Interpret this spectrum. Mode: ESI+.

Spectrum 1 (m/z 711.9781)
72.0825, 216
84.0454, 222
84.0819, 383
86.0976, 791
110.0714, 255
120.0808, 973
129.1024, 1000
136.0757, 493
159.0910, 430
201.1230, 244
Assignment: By mass alone: 136.0757 C8H10NO+, 129.1024 C6H13N2O+, 120.0808 C8H10N+. Commonly read as 136.0757 (tyrosine immonium), 120.0808 (phenylalanine immonium), though other structures fit. Formula: undetermined. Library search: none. It comes off at 295 s.

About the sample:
Species: Rattus sp.
Acquired on: maXis
Preparation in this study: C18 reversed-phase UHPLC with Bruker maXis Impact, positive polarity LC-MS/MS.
Material: pelvic floor muscle
Extract: dilution 1X
Dataset: Rat Pelvic Floor Muscles Test Dataset Upload 2
Keywords: rat, pelvic floor muscles, pregnancy
Accession: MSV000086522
